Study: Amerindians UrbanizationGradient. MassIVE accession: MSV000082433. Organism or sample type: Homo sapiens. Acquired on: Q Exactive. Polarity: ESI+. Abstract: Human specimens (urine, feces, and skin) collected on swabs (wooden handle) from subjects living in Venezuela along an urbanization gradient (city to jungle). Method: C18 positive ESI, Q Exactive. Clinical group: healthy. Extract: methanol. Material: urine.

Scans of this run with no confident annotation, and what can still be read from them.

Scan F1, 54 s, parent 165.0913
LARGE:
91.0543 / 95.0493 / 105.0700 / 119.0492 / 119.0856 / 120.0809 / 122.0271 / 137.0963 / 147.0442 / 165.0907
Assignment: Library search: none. No confident formula. Precursor loses CO to 137.0963, CH2O2 to 119.0856, C2H6O to 119.0492, C2H4O2 to 105.0700. Small ions: 120.0809 C8H10N+, 119.0856 C9H11+, 105.0700 C8H9+, 91.0543 C7H7+. Often a marker: 120.0809 (phenylalanine immonium), 91.0543 (benzyl or tropylium); isomers are possible.

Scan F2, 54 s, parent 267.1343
LARGE:
84.0446 [C4H6NO+ (C9H13NO3 lost)] / 84.0810 [C5H10N+ (C8H9NO4 lost)] / 121.0649 [C8H9O+ (C5H10N2O3 lost)] / 130.0501 [C5H8NO3+ (C8H11NO lost)] / 162.0915 [C10H12NO+ (C3H7NO3 lost)] / 164.1073 [C10H14NO+ (C3H5NO3 lost)] / 179.1176 [C10H15N2O+ (C3H4O3 lost)] / 203.0228 / 221.0337 / 267.1339 [precursor]
Assignment: Likely formula C13H18N2O4 ([M+H]+, ion C13H19N2O4+). Likely class: Carboxylic acids and derivatives. Estimated probability 0.76.

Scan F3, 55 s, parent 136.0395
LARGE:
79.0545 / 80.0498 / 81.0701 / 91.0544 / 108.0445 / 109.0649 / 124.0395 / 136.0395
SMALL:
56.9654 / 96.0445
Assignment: Composition C7H6NO2+; not identified further.

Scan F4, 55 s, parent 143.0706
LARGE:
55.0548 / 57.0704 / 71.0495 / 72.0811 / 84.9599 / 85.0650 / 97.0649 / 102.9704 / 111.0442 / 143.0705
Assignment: Tentative composition C7H11O3+.

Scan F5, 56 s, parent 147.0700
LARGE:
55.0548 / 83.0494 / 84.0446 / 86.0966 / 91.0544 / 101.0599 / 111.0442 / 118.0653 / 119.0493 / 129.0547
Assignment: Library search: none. No confident formula. Small ions: 86.0966 C5H12N+, 55.0548 C4H7+. Often a marker: 86.0966 (leucine or isoleucine immonium); isomers are possible.

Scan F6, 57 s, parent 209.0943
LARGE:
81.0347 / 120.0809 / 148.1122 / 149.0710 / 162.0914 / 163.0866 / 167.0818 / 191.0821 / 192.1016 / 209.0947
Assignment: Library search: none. No confident formula.

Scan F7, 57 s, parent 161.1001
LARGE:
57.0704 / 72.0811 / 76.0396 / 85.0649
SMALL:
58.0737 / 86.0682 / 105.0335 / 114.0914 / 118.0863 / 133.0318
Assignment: Likely formula C7H13NO3 ([M+H]+, ion C7H14NO3+). Likely class: Carboxylic acids and derivatives. What was isolated is the M+1 isotope of that ion. Estimated probability 0.92.

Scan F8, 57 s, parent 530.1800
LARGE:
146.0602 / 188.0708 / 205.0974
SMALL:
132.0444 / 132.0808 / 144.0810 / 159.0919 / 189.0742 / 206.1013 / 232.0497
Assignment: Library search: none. Candidate ion formulas, none certain: C22H32N3O10S+ (100% of fragment height).

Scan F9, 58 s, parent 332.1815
LARGE:
72.0812 [C4H10N+] / 141.0116 / 156.1022 [C8H14NO2+ (C6H12N2O4 lost)] / 157.0498 [C7H9O4+ (C7H17N3O2 lost)] / 169.0068 / 187.1079 [C8H15N2O3+ (C6H11NO3 lost)] / 201.0330 / 215.1033 [C9H15N2O4+ (C5H11NO2 lost)] / 215.1390 [C10H19N2O3+ (C4H7NO3 lost)]
SMALL:
86.0966 [C5H12N+]
Assignment: [M+H]+ of C14H25N3O6; a weak lead is Asp-Val-Val, CC(C)C(NC(=O)C(NC(=O)C(N)CC(=O)O)C(C)C)C(=O)O or something close to it. Estimated probability 0.51.
Ranked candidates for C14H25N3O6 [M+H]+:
Asp-Val-Val, CC(C)C(NC(=O)C(NC(=O)C(N)CC(=O)O)C(C)C)C(=O)O: 15%
Val-Asp-Val, CC(C)C(N)C(=O)NC(CC(=O)O)C(=O)NC(C(=O)O)C(C)C: 3%
something else: 82%

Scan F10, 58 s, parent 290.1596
LARGE:
60.0813 [C3H10N+] / 85.0286 [C4H5O2+] / 101.0599 [C5H9O2+ (C8H15NO4 lost)] / 129.0547 [C6H9O3+ (C7H15NO3 lost)] / 231.0866 [C10H15O6+ (C3H9N lost)] / 290.1598 [precursor]
SMALL:
103.0391 [C4H7O3+ (C9H17NO3 lost)] / 127.0392 [C6H7O3+ (C7H17NO3 lost)] / 144.1021 [C7H14NO2+ (C6H10O4 lost)] / 213.0758 [C10H13O5+ (C3H11NO lost)]
Assignment: A weak lead: CAR 6:1;O2, C13H23NO6, [M+H]+. Estimated probability 0.75.

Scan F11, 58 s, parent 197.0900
LARGE:
121.0285 [C7H5O2+ (C2H8N2O lost)] / 122.0318 / 133.0761 [C8H9N2+ (CH2O2 + H2O lost)] / 140.0341 [C6H6NO3+ (C3H7N lost)] / 140.0454 / 151.0504 [C7H7N2O2+ (C2H6O lost)] / 151.0866 [C8H11N2O+ (CH2O2 lost)] / 161.0711 [C9H9N2O+ (2 H2O lost)] / 179.0818 [C9H11N2O2+ (H2O lost)] / 197.0915 [precursor]
Assignment: Likely formula C9H12N2O3 ([M+H]+, ion C9H13N2O3+). Estimated probability 0.83.

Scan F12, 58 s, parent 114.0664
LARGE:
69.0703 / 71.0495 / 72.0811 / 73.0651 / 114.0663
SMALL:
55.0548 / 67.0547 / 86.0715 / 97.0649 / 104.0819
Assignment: Tentative composition C4H8N3O+. The call may need more than this one scan.

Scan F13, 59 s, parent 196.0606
LARGE:
121.0285 [C7H5O2+ (C2H5NO2 lost)] / 140.0342 [C6H6NO3+ (C3H4O lost)] / 150.0076
SMALL:
111.0442 / 133.0760 / 140.0455 / 151.0504 / 151.0865 / 168.0181 / 178.0858
Assignment: Likely formula C9H9NO4 ([M+H]+, ion C9H10NO4+). This scan alone may not settle the call. Estimated probability 0.93.
Ranked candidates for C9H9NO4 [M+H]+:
4-Hydroxyhippuric acid, O=C(O)CNC(=O)c1ccc(O)cc1: 8%
Salicyluric acid, O=C(O)CNC(=O)c1ccccc1O: 6%
m-Hydroxyhippuric acid, O=C(O)CNC(=O)c1cccc(O)c1: 5%
something else: 81%

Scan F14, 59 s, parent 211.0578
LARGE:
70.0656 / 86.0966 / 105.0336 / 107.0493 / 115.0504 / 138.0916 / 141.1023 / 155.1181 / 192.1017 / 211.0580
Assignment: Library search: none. No confident formula. Small ions: 115.0504 C4H7N2O2+.

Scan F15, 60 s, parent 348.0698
LARGE:
86.0966 / 172.0371 [C8H7NNaO2+ (C6H8O6 lost)] / 201.1235 / 215.1394 / 348.0696 [precursor]
SMALL:
130.0500 [C5H8NO3+] / 171.0768 / 189.0873 / 217.0823 / 257.1497
Assignment: Likely formula C14H15NO8 ([M+Na]+, ion C14H15NNaO8+). Likely class: Organooxygen compounds. Estimated probability 0.84.
Ranked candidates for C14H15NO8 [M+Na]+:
Dihyroxy-1H-indole glucuronide I, O=C(O)C1OC(Oc2cc3[nH]ccc3cc2O)C(O)C(O)C1O: 8%
O=C1Nc2ccccc2C1OC1OC(C(=O)O)C(O)C(O)C1O (in silico): 5%
something else: 87%

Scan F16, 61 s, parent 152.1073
LARGE:
57.0704 [C4H9+ (C5H5NO lost)] / 93.0700 [C7H9+ (C2H5NO lost)] / 95.0129 / 96.0445 [C5H6NO+ (C4H8 lost)] / 110.0602 [C6H8NO+ (C3H6 lost)] / 125.0599 / 152.1072 [precursor]
SMALL:
97.0649 [C6H9O+ (C3H5N lost)] / 125.0711 / 133.0480
Assignment: Likely formula C9H13NO ([M+H]+, ion C9H14NO+). Estimated probability 0.82.

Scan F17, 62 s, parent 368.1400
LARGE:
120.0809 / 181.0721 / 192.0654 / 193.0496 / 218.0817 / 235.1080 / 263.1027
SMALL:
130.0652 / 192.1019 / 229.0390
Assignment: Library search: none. No confident formula. Small ions: 130.0652 C9H8N+, 120.0809 C8H10N+. Often a marker: 120.0809 (phenylalanine immonium); isomers are possible.

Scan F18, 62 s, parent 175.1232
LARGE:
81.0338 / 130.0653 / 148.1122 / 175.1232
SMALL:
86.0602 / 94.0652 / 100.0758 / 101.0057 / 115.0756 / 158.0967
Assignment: Tentative composition C11H15N2+. May be an in-source fragment.

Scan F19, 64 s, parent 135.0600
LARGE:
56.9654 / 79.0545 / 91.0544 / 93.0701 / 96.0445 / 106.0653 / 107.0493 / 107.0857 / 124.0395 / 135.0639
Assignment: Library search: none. No confident formula.

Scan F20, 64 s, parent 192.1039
LARGE:
128.1071 [C7H14NO+ (CH4OS lost)] / 146.0602 / 192.1012
SMALL:
57.0709 [C4H9+ (C4H9NO2S lost)] / 75.0266 [C3H7S+ (C5H11NO2 lost)] / 108.0479 [C3H10NOS+ (C5H8O lost)] / 137.0599 / 144.0657 / 146.0965 / 150.0075
Assignment: Likely formula C8H17NO2S ([M+H]+, ion C8H18NO2S+). Estimated probability 0.70.

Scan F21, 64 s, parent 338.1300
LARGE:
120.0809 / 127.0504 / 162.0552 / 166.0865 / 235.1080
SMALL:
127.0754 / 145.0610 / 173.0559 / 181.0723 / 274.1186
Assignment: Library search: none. No confident formula. Small ions: 173.0559 C6H9N2O4+, 145.0610 C5H9N2O3+, 127.0504 C5H7N2O2+, 120.0809 C8H10N+. Often a marker: 120.0809 (phenylalanine immonium); isomers are possible.

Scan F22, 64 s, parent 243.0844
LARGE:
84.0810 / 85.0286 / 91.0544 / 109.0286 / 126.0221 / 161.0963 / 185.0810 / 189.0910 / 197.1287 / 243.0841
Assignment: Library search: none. No confident formula. Small ions: 91.0544 C7H7+, 85.0286 C4H5O2+, 84.0810 C5H10N+. Often a marker: 91.0544 (benzyl or tropylium), 84.0810 (lysine or pipecolate immonium); isomers are possible.

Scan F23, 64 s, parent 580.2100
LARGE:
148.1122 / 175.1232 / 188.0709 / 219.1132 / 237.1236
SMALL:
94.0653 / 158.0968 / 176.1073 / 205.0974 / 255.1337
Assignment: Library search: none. No confident formula. Small ions: 158.0968 C11H12N+, 148.1122 C10H14N+.

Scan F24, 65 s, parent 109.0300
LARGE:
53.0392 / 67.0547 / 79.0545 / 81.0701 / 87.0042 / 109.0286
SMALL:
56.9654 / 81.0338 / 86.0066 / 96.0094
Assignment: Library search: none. No confident formula. Small ions: 81.0338 C5H5O+, 53.0392 C4H5+.

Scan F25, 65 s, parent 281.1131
LARGE:
70.0291 [C3H4NO+] / 74.0240 [C2H4NO2+] / 120.0809 [C8H10N+ (C5H7NO5 lost)] / 166.0865 [C9H12NO2+ (C4H5NO3 lost)] / 235.1080 [C12H15N2O3+ (CH2O2 lost)] / 281.1143 [precursor]
SMALL:
88.0394 [C3H6NO2+ (C10H11NO3 lost)] / 121.0843 / 141.0912 [C8H13O2+ (C5H4N2O3 lost)] / 189.1025 [C11H13N2O+ (C2H4O4 lost)]
Assignment: [M+H]+ of C13H16N2O5; best candidate, uncertain: beta-aspartyl-phenylalanine, NC(CC(=O)NC(Cc1ccccc1)C(=O)O)C(=O)O. Estimated probability 0.62.
Ranked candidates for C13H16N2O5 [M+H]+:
beta-aspartyl-phenylalanine, NC(CC(=O)NC(Cc1ccccc1)C(=O)O)C(=O)O: 62%
Asp-Phe, NC(CC(=O)O)C(=O)NC(Cc1ccccc1)C(=O)O: 5%
something else: 33%

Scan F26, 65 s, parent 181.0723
LARGE:
105.0336 / 124.0396 [C6H6NO2+ (CH3N3 lost)] / 124.0507 [C5H6N3O+ (C2H3NO lost)] / 135.0553 / 142.0612 [C5H8N3O2+ (C2HN lost)] / 181.0723 [precursor]
SMALL:
96.0445 [C5H6NO+ (C2H3N3O lost)] / 106.0369 / 136.0592 / 163.0503
Assignment: Composition C7H9N4O2+; not identified further. Likely class: Imidazopyrimidines. Estimated probability 1.00.

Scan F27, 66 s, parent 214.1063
LARGE:
70.0656 [C4H8N+ (C6H8O4 lost)] / 150.0077 / 150.0911 [C9H12NO+ (CH2O2 + H2O lost)] / 151.0756 [C9H11O2+ (CH5NO2 lost)] / 154.0863 [C8H12NO2+ (C2H4O2 lost)] / 167.0706 [C9H11O3+ (CH5NO lost)] / 168.0184 / 168.1021 [C9H14NO2+ (CH2O2 lost)] / 196.0970 [C10H14NO3+ (H2O lost)] / 214.1075 [precursor]
Assignment: Likely formula C10H15NO4 ([M+H]+, ion C10H16NO4+). Estimated probability 0.74.

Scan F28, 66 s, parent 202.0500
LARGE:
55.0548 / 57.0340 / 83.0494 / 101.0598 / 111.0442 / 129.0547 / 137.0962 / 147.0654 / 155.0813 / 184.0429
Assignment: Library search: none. No confident formula. Small ions: 57.0340 C3H5O+, 55.0548 C4H7+.

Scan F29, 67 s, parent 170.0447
LARGE:
95.0129 [C5H3O2+ (C2H5NO2 lost)] / 95.0492 [C6H7O+ (CHNO3 lost)] / 124.0395 [C6H6NO2+ (CH2O2 lost)] / 124.0758 / 125.0599
SMALL:
79.0545 [C6H7+ (CHNO4 lost)] / 107.0493 / 109.0762 / 111.0442 [C6H7O2+ (CHNO2 lost)] / 135.0442
Assignment: [M+H]+ of C7H7NO4; best candidate, uncertain: N-(2-furoyl)glycine, O=C(O)CNC(=O)c1ccco1. Estimated probability 0.57.
Ranked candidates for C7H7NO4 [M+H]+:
N-(2-furoyl)glycine, O=C(O)CNC(=O)c1ccco1: 57%
something else: 43%

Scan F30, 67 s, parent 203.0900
LARGE:
55.0548 [C4H7+ (C5H8O5 lost)] / 57.0340 [C3H5O+ (C6H10O4 lost)] / 83.0494 [C5H7O+ (C4H8O4 lost)] / 101.0598 [C5H9O2+ (C4H6O3 lost)] / 111.0442 [C6H7O2+ (C3H8O3 lost)] / 129.0547 [C6H9O3+ (C3H6O2 lost)] / 147.0653 [C6H11O4+ (C3H4O lost)] / 155.0816 / 203.0916 [precursor]
SMALL:
184.0429
Assignment: Tentative composition C9H15O5+. Estimated probability 0.77.

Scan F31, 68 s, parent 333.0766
LARGE:
72.0812 [C4H10N+] / 141.0118 [C5H5N2OS+ (C7H12O6 lost)] / 156.1024 [C8H14NO2+ (C4H3NO5S lost)] / 157.0500 [C7H9O4+ (C5H8N2O3S lost)] / 169.0070 [C6H5N2O2S+ (C6H12O5 lost)] / 187.1080 [C8H15N2O3+ (C4H2O4S lost)] / 201.0331 [C7H9N2O3S+ (C5H8O4 lost)] / 224.0235 [C6H10NO6S+ (C6H7NO lost)] / 287.9849
SMALL:
305.9954
Assignment: [M+H]+ of C12H16N2O7S, probably COC(=O)Cc1cn(C2OC(CO)C(O)C2O)c(=S)[nH]c1=O. Likely class: Pyrimidine nucleosides. Estimated probability 0.71.
Ranked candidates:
COC(=O)Cc1cn(C2OC(CO)C(O)C2O)c(=S)[nH]c1=O as [M+H]+: 71%
COC(=O)CSc1[nH]c(=O)cc[n+]1C1OC(CO)C(O)C1O as [M+H]+: 4%
something else: 25%

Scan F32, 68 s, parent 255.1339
LARGE:
84.0810 [C5H10N+ (C7H9NO4 lost)] / 105.0337 [C7H5O+ (C5H14N2O3 lost)] / 148.1123 [C10H14N+ (C2H5NO4 lost)] / 158.0967 [C11H12N+ (CH7NO4 lost)] / 175.1232 [C11H15N2+ (CH4O4 lost)] / 209.0965
SMALL:
94.0653 [C6H8N+ (C6H11NO4 lost)] / 150.0916 [C9H12NO+ (C3H7NO3 lost)] / 176.1072 [C11H14NO+ (CH5NO3 lost)] / 237.1239 [C12H17N2O3+ (H2O lost)]
Assignment: [M+H]+ of C12H18N2O4; best candidate, uncertain: pyrraline, NC(CCCCn1c(C=O)ccc1CO)C(=O)O. Likely class: Carboxylic acids and derivatives. Estimated probability 0.68.
Ranked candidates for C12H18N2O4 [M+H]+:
pyrraline, NC(CCCCn1c(C=O)ccc1CO)C(=O)O: 68%
NC(CCCCc1cc(CO)[nH]c1C=O)C(=O)O: 4%
something else: 28%

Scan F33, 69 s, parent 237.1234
LARGE:
84.0446 [C4H6NO+ (C8H11NO2 lost)] / 84.0810 [C5H10N+ (C7H7NO3 lost)] / 122.0272 / 130.0501 [C5H8NO3+ (C7H9N lost)] / 131.0529 / 148.1123 [C10H14N+ (C2H3NO3 lost)] / 158.0967 [C11H12N+ (CH5NO3 lost)] / 175.1233 [C11H15N2+ (CH2O3 lost)] / 177.0579 / 192.1009
Assignment: Likely formula C12H16N2O3 ([M+H]+, ion C12H17N2O3+). Estimated probability 0.73.

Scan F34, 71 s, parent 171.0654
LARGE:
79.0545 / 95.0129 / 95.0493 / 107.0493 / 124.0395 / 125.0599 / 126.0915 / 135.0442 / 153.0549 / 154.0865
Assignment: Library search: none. No confident formula. Precursor loses H2O to 153.0549, 2 H2O to 135.0442, CH2O2 to 125.0599, CH2O2 + H2O to 107.0493. Small ions: 95.0129 C5H3O2+, 79.0545 C6H7+.
